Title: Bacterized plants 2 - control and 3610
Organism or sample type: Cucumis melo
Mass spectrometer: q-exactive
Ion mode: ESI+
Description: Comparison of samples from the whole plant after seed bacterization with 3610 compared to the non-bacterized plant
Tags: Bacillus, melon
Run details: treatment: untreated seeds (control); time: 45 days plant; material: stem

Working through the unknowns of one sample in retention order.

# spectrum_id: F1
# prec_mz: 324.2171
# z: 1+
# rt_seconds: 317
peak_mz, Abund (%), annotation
81.0702, 5, C6H9+
83.0857, 4, C6H11+
95.0856, 3, 
111.1172, 2, 
123.1168, 3, 
149.1328, 2, 
164.9346, 2, 
237.1122, 11, C13H17O4+ loss of C5H13N
247.1695, 3, 
282.3146, 9, 
283.2085, 5, 
292.1982, 11, 
293.1747, 100, C17H25O4+ loss of CH5N
306.2491, 2, 
//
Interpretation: Best ion formula, uncertain: C18H30NO4+. The call may need more than this one scan.

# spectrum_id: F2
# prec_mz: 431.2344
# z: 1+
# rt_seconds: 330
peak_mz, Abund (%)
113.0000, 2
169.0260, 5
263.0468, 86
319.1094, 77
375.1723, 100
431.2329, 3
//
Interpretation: Precursor loses C4H8 to 375.1723. Formula candidates: C22H36N2NaO3S+ (100% of fragment height). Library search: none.

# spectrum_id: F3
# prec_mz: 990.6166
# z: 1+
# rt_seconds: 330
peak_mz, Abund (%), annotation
178.0068, 1, 
190.9613, 1, 
263.0464, 13, C13H12O4P+
319.1094, 41, C17H20O4P+
375.1725, 100, C21H28O4P+
431.2346, 51, C25H36O4P+
463.7693, 1, 
487.2975, 54, C29H44O4P+
501.0673, 1, 
738.5809, 1, 
793.5719, 1, 
797.1548, 1, 
//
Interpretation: Best ion formula, uncertain: C58H90NO8P2+. This ion alone may not settle the call.

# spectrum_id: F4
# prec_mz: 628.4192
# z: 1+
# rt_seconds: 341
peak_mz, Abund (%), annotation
89.0602, 8, 
107.0491, 73, C7H7O+
133.0867, 4, 
149.0596, 72, C9H9O2+
163.1120, 6, C11H15O+
205.1224, 15, C13H17O2+
219.1749, 25, C15H23O+
221.0812, 49, C12H13O4+
232.7654, 4, 
308.1523, 6, 
355.4367, 4, 
387.1443, 100, C21H23O7+
501.6959, 4, 
586.2739, 16, 
//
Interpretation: Likely formula C37H54O7 ([M+NH4]+, ion C37H58NO7+).
Chance of each structure for C37H54O7 [M+NH4]+: CC(C)(C)c1cc(CCC(=O)OCC(=O)COC(=O)CCc2cc(C(C)(C)C)c(O)c(C(C)(C)C)c2)cc(C(C)(C)C)c1O (in silico) (14%) | CC(C)(C)c1cc(CCC(=O)OCCC(=O)OC(=O)CCc2cc(C(C)(C)C)c(O)c(C(C)(C)C)c2)cc(C(C)(C)C)c1O (in silico) (4%) | other (82%)

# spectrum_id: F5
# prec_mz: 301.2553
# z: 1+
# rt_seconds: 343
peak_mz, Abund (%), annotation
77.0060, 4, C2H5OS+
81.0701, 6, C6H9+
83.0857, 13, C6H11+
87.0264, 7, C4H7S+
91.0213, 3, C3H7OS+
95.0855, 5, C7H11+
97.1012, 14, C7H13+
101.0417, 2, C5H9S+
109.1013, 1, C8H13+ loss of C10H24OS
111.1168, 6, C8H15+ loss of C10H22OS
115.0576, 2, C6H11S+ loss of C12H26O
255.2115, 1, 
283.2443, 1, 
301.2558, 100, C18H37OS+ precursor
//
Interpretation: Likely formula C18H36OS ([M+H]+, ion C18H37OS+).

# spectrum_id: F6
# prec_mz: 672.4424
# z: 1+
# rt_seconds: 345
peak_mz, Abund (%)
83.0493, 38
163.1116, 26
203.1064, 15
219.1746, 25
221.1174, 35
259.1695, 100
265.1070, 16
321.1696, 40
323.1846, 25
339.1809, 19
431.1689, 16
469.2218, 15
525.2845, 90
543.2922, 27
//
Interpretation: Small ions: 163.1116 C11H15O+, 83.0493 C5H7O+. Formula: undetermined. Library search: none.

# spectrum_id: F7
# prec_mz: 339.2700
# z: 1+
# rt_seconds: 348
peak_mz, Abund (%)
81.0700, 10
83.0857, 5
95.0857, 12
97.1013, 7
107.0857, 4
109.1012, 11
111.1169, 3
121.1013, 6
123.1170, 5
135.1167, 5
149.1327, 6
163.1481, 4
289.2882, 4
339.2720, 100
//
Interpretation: Formula candidates: C24H35O+ (90% of fragment height). Under C24H35O+: main product ions: 163.1481 C12H19+, 149.1327 C11H17+, 135.1167 C10H15+, 123.1170 C9H15+, 121.1013 C9H13+, 111.1169 C8H15+, 109.1012 C8H13+, 107.0857 C8H11+, 97.1013 C7H13+, 95.0857 C7H11+, 83.0857 C6H11+, 81.0700 C6H9+. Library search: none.

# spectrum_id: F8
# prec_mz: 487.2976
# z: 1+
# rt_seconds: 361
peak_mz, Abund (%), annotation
77.0993, 2, 
95.0854, 3, 
109.1014, 3, 
263.0468, 37, C13H12O4P+
319.1095, 56, C17H20O4P+ loss of C12H24
319.1465, 2, 
375.1725, 100, C21H28O4P+ loss of C8H16
383.0936, 2, 
431.2345, 22, C25H36O4P+ loss of C4H8
//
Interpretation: Tentatively CC(C)(C)c1cc2c(c(C(C)(C)C)c1)OP(=O)(O)Oc1c(cc(C(C)(C)C)cc1C(C)(C)C)C2 (C29H43O4P, [M+H]+). Likely class: Organic phosphoric acids and derivatives.
Chance of each structure for C29H43O4P [M+H]+: CC(C)(C)c1cc2c(c(C(C)(C)C)c1)OP(=O)(O)Oc1c(cc(C(C)(C)C)cc1C(C)(C)C)C2 (54%) | CC(C)(C)c1ccc2c(C(C)(C)C)c1Cc1c(C(C)(C)C)ccc(c1C(C)(C)C)OP(=O)(O)O2 (4%) | COP1(=O)Oc2c(cc(C(C)(C)C)cc2C(C)(C)C)-c2cc(C(C)(C)C)cc(C(C)(C)C)c2O1 (4%) | CC(C)(C)c1cc2c(c(C(C)(C)C)c1)Cc1c(cc(C(C)(C)C)cc1C(C)(C)C)OP(=O)(O)O2 (4%) | other (34%)

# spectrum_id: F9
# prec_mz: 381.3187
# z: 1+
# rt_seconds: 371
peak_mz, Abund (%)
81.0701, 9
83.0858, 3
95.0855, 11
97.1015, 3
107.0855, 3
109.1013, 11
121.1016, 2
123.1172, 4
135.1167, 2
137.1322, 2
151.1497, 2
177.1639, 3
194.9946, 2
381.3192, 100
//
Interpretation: Small ions: 137.1322 C10H17+, 135.1167 C10H15+, 123.1172 C9H15+, 121.1016 C9H13+, 109.1013 C8H13+, 107.0855 C8H11+, 97.1015 C7H13+, 95.0855 C7H11+, 83.0858 C6H11+, 81.0701 C6H9+. Formula candidates: C24H45OS+ (81% of fragment height). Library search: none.
